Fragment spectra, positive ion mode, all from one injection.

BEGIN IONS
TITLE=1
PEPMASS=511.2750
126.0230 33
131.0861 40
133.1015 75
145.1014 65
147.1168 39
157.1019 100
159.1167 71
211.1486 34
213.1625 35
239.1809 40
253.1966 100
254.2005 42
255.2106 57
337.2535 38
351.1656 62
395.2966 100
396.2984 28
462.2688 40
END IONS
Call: Ion C27H43O7S+, likely [M+H]+ of C27H42O7S; structure open. Likely class: Steroids and steroid derivatives. It comes off at 4.5 min.
Assigned peaks: 131.0861 C10H11+; 133.1015 C10H13+; 145.1014 C11H13+; 147.1168 C11H15+; 157.1019 C12H13+; 159.1167 C12H15+; 211.1486 C16H19+; 213.1625 C16H21+; 239.1809 C18H23+; 255.2106 C19H27+; 351.1656 C19H27O4S+; 395.2966 C24H43O2S+

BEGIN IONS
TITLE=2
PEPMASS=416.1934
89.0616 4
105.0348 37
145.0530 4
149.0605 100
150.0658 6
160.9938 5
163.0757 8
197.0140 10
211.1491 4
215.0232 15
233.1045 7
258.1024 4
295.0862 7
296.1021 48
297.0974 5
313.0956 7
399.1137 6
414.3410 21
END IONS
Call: Tentative composition C19H30NO9+. It comes off at 4.5 min.
Assigned peaks: 89.0616 C4H9O2+; 105.0348 C7H5O+; 149.0605 C9H9O2+; 160.9938 CH5O9+; 163.0757 C10H11O2+; 211.1491 C16H19+; 233.1045 C10H17O6+; 296.1021 C10H18NO9+; 297.0974 C14H17O7+

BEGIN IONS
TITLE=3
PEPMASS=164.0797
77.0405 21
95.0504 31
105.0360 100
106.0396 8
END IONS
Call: The ion is C10H11O2+. What was isolated is the M+1 isotope of that ion. It comes off at 4.5 min.

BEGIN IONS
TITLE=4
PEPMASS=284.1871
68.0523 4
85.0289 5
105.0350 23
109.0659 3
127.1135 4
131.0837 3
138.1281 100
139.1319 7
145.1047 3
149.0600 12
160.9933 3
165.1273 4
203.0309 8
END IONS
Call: Tentative composition C15H26NO4+. It comes off at 4.6 min.
Assigned peaks: 85.0289 C4H5O2+; 105.0350 C7H5O+; 138.1281 C9H16N+; 149.0600 C9H9O2+; 165.1273 C11H17O+

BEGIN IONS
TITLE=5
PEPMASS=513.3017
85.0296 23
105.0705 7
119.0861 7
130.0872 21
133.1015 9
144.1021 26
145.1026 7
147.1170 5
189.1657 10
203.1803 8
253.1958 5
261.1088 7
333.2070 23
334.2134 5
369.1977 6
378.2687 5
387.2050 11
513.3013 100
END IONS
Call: Tentative composition C26H45N2O6S+. It comes off at 4.7 min.
Assigned peaks: 85.0296 C4H5O2+; 105.0705 C8H9+; 119.0861 C9H11+; 130.0872 C6H12NO2+; 133.1015 C10H13+; 144.1021 C7H14NO2+; 147.1170 C11H15+; 203.1803 C15H23+; 253.1958 C19H25+; 387.2050 C23H31O3S+; 513.3013 precursor
Possible structures for C26H44N2O6S [M+H]+ (probability): CCCCCCCC=CC=CC=CC(CC(=O)OC(CC(=O)[O-])C[N+](C)(C)C)SCC(N)C(=O)O (in silico): 15%; not listed: 85%

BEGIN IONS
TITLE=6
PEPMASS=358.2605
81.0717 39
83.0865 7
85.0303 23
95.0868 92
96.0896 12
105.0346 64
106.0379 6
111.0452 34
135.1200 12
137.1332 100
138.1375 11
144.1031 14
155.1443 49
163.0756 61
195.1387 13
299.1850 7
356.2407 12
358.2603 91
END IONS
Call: Ion C19H36NO5+, likely [M+H]+ of C19H35NO5; structure open. It comes off at 4.7 min.
Assigned peaks: 81.0717 C6H9+; 83.0865 C6H11+; 85.0303 C4H5O2+; 95.0868 C7H11+; 105.0346 C7H5O+; 111.0452 C6H7O2+; 137.1332 C10H17+; 144.1031 C7H14NO2+; 155.1443 C10H19O+; 163.0756 C10H11O2+; 195.1387 C12H19O2+; 299.1850 C16H27O5+; 358.2603 precursor

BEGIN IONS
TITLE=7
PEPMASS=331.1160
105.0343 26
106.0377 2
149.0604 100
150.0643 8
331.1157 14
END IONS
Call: Ion C16H20NaO6+, likely [M+Na]+ of C16H20O6; structure open. It comes off at 4.8 min.
Assigned peaks: 105.0343 C7H5O+; 149.0604 C9H9O2+; 331.1157 precursor
Possible structures for C16H20O6 [M+Na]+ (probability): 2-[2-(2-prop-2-enoyloxyethoxy)ethoxy]ethyl benzoate, C=CC(=O)OCCOCCOCCOC(=O)c1ccccc1: 9%; CCOC(=O)CC1(C2(c3ccccc3)OCCO2)OCCO1: 8%; not listed: 83%

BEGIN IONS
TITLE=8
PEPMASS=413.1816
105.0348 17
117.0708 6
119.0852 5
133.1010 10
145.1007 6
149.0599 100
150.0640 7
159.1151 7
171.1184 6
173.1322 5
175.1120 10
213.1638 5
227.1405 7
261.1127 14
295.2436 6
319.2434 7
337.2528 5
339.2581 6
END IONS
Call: Tentative composition C20H29O9+. It comes off at 4.8 min.
Assigned peaks: 105.0348 C7H5O+; 117.0708 C9H9+; 119.0852 C9H11+; 133.1010 C10H13+; 145.1007 C11H13+; 149.0599 C9H9O2+; 171.1184 C13H15+; 173.1322 C13H17+; 175.1120 C12H15O+; 213.1638 C16H21+; 261.1127 C15H17O4+

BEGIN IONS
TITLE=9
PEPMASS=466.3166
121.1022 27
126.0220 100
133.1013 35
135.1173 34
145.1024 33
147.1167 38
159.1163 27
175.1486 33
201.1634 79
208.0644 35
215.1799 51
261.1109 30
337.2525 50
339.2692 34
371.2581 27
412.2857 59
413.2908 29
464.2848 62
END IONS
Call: Tentative composition C26H44NO6+. Likely class: Steroids and steroid derivatives. It comes off at 4.8 min.
Assigned peaks: 121.1022 C9H13+; 133.1013 C10H13+; 135.1173 C10H15+; 145.1024 C11H13+; 147.1167 C11H15+; 159.1163 C12H15+; 175.1486 C13H19+; 201.1634 C15H21+; 215.1799 C16H23+; 337.2525 C24H33O+; 339.2692 C24H35O+; 371.2581 C24H35O3+; 412.2857 C26H38NO3+

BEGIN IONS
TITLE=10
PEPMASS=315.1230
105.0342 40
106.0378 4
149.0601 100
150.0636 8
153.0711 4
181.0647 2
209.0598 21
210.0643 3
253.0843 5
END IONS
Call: [M+H]+ of C18H18O5; best candidate, uncertain: Diethylene glycol dibenzoate, O=C(OCCOCCOC(=O)c1ccccc1)c1ccccc1. Likely class: Benzene and substituted derivatives. It comes off at 4.9 min.
Assigned peaks: 105.0342 C7H5O+; 149.0601 C9H9O2+; 153.0711 C12H9+; 209.0598 C14H9O2+; 253.0843 C16H13O3+
Possible structures for C18H18O5 [M+H]+ (probability): Diethylene glycol dibenzoate, O=C(OCCOCCOC(=O)c1ccccc1)c1ccccc1: 52%; O=C(OCCOCCO)c1ccc(C(=O)c2ccccc2)cc1 (in silico): 8%; not listed: 40%

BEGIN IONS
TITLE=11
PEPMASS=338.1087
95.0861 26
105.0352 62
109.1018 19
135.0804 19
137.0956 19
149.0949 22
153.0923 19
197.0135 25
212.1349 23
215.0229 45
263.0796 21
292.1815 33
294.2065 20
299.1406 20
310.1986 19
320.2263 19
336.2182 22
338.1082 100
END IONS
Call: Tentative composition C18H18NaO5+. What was isolated is the M+1 isotope of that ion. It comes off at 4.9 min.

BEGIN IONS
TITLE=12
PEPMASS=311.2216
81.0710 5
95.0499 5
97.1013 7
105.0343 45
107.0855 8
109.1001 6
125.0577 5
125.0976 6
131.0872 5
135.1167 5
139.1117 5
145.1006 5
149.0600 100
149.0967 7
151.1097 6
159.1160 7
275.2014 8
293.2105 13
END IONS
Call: Ion C18H31O4+, likely [M+H]+ of C18H30O4; structure open. It comes off at 4.9 min.
Assigned peaks: 81.0710 C6H9+; 95.0499 C6H7O+; 97.1013 C7H13+; 105.0343 C7H5O+; 107.0855 C8H11+; 109.1001 C8H13+; 125.0976 C8H13O+; 131.0872 C10H11+; 135.1167 C10H15+; 139.1117 C9H15O+; 145.1006 C11H13+; 149.0600 C9H9O2+; 149.0967 C10H13O+; 159.1160 C12H15+; 275.2014 C18H27O2+; 293.2105 C18H29O3+

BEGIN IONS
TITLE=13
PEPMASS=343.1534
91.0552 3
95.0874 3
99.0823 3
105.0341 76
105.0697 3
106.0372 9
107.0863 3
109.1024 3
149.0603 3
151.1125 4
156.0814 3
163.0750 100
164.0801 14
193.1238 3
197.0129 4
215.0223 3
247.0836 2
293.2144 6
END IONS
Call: [M+H]+ of C20H22O5; best candidate, uncertain: Di(propylene glycol) dibenzoate, CC(COCC(C)OC(=O)c1ccccc1)OC(=O)c1ccccc1. Likely class: Benzene and substituted derivatives. It comes off at 5.0 min.
Assigned peaks: 105.0341 C7H5O+; 151.1125 C10H15O+; 163.0750 C10H11O2+
Possible structures for C20H22O5 [M+H]+ (probability): Di(propylene glycol) dibenzoate, CC(COCC(C)OC(=O)c1ccccc1)OC(=O)c1ccccc1: 59%; 2-(2-benzoyloxypropoxy)propyl benzoate, CC(COC(=O)c1ccccc1)OCC(C)OC(=O)c1ccccc1: 11%; 3-(3-benzoyloxypropoxy)propyl benzoate, O=C(OCCCOCCCOC(=O)c1ccccc1)c1ccccc1: 10%; 2-(1-benzoyloxypropan-2-yloxy)propyl benzoate, CC(COC(=O)c1ccccc1)OC(C)COC(=O)c1ccccc1: 9%; not listed: 11%

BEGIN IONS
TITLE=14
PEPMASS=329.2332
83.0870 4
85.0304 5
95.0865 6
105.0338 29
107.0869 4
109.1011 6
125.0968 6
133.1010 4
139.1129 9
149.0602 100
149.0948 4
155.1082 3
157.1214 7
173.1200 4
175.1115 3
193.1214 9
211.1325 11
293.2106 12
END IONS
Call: Tentatively the lipid FA 18:2;O3 (C18H32O5, [M+H]+). It comes off at 5.0 min.
Assigned peaks: 85.0304 C4H5O2+; 95.0865 C7H11+; 105.0338 C7H5O+; 107.0869 C8H11+; 109.1011 C8H13+; 125.0968 C8H13O+; 133.1010 C10H13+; 139.1129 C9H15O+; 149.0602 C9H9O2+; 149.0948 C10H13O+; 157.1214 C9H17O2+; 211.1325 C12H19O3+; 293.2106 C18H29O3+

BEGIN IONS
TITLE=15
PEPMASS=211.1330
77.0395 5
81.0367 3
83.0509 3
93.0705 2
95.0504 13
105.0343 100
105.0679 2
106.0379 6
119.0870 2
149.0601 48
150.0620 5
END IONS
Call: Ion C12H19O3+, likely [M+H]+ of C12H18O3; structure open. It comes off at 5.0 min.
Assigned peaks: 77.0395 C6H5+; 95.0504 C6H7O+; 105.0343 C7H5O+; 149.0601 C9H9O2+

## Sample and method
Sample origin: Homo sapiens
Instrument: maXis
Preparation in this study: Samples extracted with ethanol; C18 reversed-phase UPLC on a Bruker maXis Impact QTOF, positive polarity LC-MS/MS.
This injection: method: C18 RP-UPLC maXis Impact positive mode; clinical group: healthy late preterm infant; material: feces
